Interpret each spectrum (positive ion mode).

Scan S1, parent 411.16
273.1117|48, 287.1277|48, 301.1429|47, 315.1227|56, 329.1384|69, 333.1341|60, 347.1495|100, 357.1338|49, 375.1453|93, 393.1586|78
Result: Reads as calcium adduct ion (CaC15H33NO7S+). Confidence 0.65. Elutes at 291 s.

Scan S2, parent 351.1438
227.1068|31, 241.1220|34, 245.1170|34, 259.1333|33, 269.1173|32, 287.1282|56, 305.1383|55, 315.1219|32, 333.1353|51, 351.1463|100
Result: Unassigned. Elutes at 292 s.

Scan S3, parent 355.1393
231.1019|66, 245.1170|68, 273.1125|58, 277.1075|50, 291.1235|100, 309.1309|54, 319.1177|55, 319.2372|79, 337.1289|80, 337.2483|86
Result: No confident match or formula. Elutes at 294 s.

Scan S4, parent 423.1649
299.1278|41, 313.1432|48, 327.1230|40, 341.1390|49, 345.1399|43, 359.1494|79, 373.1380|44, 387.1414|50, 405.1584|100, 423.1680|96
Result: Not annotated. Elutes at 295 s.

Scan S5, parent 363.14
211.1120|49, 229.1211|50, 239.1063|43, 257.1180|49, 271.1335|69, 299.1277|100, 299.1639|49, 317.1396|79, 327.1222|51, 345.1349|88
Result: Not annotated. Elutes at 296 s.

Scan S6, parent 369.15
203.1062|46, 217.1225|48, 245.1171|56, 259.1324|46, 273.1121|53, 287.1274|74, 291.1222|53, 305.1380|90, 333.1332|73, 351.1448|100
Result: Reads as calcium adduct ion (CaC13H31NO6S+). Confidence 0.67. Elutes at 296 s.

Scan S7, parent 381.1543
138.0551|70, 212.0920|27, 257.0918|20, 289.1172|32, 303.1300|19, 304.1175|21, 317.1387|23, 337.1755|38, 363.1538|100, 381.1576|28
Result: Low-mass fragments fit 138.0551 C7H8NO2+. Elutes at 297 s.

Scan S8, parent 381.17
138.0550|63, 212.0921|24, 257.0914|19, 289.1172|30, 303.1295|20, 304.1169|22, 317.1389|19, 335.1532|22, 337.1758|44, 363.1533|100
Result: Low-mass fragments fit 138.0550 C7H8NO2+. Elutes at 297 s.

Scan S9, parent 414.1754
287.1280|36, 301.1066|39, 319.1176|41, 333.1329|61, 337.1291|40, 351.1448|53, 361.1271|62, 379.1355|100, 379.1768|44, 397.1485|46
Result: Unassigned. Elutes at 303 s.

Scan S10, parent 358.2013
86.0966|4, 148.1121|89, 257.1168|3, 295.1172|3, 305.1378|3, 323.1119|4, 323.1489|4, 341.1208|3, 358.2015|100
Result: Low-mass fragments fit 148.1121 C10H14N+. Elutes at 305 s.

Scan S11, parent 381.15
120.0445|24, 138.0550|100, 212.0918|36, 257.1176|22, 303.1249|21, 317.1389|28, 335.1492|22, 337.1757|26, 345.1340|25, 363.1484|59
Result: Reads as calcium adduct ion (CaC14H31NO6S+). Confidence 0.61. Elutes at 308 s.

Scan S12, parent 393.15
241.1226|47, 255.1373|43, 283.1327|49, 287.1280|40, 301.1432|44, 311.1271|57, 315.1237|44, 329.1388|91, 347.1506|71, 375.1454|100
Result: Reads as calcium adduct ion (CaC15H31NO6S+). Confidence 0.52. Elutes at 311 s.

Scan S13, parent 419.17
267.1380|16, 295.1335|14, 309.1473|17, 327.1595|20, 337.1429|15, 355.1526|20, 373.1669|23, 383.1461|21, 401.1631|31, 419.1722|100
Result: Not annotated. Elutes at 312 s.

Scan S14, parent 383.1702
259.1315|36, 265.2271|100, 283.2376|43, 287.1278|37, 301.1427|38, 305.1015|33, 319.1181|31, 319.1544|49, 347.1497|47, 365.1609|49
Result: No annotation. Elutes at 314 s.

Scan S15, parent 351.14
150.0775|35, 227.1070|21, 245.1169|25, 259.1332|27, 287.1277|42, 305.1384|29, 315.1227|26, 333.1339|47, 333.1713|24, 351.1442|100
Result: Reads as calcium adduct ion (CaC18H28O2Cl+). Confidence 0.57. Elutes at 315 s.

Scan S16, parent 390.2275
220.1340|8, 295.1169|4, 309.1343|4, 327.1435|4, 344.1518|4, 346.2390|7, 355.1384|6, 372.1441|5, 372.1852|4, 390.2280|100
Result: No annotation. Elutes at 318 s.

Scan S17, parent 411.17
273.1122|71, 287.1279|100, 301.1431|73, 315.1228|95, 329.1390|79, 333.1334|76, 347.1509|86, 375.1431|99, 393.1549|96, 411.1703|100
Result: Reads as calcium adduct ion (CaC16H34NO6Cl+). Confidence 0.74. Elutes at 319 s.

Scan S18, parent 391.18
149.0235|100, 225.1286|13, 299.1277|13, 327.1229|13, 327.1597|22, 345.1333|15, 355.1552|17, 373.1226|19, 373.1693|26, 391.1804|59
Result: Unknown. Elutes at 320 s.

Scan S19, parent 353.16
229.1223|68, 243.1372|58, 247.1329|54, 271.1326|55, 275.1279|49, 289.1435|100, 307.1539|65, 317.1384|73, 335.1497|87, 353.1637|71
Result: Not annotated. Elutes at 321 s.

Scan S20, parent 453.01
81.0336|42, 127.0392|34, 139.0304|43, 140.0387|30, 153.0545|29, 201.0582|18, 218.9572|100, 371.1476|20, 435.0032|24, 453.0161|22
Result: Low-mass fragments fit 153.0545 C8H9O3+, 127.0392 C6H7O3+, 81.0336 C5H5O+. Elutes at 322 s.

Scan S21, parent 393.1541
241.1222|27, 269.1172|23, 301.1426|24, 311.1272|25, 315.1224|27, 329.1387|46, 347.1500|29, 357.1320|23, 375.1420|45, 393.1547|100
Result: No annotation. Elutes at 323 s.

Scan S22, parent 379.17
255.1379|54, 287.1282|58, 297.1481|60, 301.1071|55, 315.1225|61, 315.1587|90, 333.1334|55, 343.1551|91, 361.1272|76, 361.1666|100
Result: Reads as calcium adduct ion (CaC15H33NO5S+). Confidence 0.65. Elutes at 324 s.

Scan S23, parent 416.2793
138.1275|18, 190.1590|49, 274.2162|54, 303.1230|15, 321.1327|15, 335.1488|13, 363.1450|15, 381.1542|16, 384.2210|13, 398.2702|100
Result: Low-mass fragments fit 138.1275 C9H16N+. Elutes at 324 s.

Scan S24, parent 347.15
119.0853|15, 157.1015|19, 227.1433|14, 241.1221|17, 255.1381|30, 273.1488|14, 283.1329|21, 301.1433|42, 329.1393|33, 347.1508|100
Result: Low-mass fragments fit 119.0853 C9H11+. Elutes at 325 s.

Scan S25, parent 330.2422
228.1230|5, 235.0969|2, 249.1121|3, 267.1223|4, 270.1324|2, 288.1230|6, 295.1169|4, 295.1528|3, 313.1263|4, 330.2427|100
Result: Unassigned. Elutes at 326 s.

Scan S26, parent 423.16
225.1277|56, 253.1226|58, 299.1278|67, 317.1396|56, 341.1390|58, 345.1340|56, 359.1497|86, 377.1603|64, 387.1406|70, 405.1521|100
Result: Reads as calcium adduct ion (CaC16H33NO7S+). Confidence 0.82. Elutes at 328 s.

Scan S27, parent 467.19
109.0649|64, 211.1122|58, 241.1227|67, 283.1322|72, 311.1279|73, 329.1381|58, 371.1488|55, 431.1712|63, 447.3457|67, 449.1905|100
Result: Low-mass fragments fit 109.0649 C7H9O+. Elutes at 328 s.

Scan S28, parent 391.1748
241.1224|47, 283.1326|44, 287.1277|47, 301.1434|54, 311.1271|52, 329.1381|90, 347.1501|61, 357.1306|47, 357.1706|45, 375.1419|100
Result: Unknown. Elutes at 329 s.

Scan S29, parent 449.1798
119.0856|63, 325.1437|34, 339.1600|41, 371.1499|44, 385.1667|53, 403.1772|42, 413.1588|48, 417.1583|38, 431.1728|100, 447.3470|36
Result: Low-mass fragments fit 119.0856 C9H11+. Elutes at 331 s.

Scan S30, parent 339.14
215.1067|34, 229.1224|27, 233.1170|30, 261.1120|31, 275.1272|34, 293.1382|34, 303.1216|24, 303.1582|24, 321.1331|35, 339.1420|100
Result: Reads as calcium adduct ion (CaC17H28O2Cl+). Confidence 0.53. Elutes at 332 s.

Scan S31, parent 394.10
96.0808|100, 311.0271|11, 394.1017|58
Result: Low-mass fragments fit 96.0808 C6H10N+. Elutes at 333 s.

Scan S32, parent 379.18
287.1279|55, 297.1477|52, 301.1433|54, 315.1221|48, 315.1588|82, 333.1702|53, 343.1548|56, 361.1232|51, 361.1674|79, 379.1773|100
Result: Reads as calcium adduct ion (CaC16H34NO4Cl+). Confidence 0.53. Elutes at 335 s.

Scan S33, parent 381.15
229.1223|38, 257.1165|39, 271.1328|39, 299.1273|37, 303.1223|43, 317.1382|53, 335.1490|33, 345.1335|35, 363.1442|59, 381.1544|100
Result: Reads as calcium adduct ion (CaC14H31NO6S+). Confidence 0.60. Elutes at 336 s.

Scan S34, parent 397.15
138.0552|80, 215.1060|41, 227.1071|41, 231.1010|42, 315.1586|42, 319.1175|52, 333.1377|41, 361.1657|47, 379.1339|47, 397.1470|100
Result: Reads as metal adduct ion. Confidence 0.59. Elutes at 337 s.

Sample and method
Source given for the study: environmental samples
MS platform: Q Exactive
Material: seawater dissolved organic matter
Method: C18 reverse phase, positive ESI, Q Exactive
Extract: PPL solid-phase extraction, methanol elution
Latitude and longitude as deposited: 34.85 N, 121.59 W
Title: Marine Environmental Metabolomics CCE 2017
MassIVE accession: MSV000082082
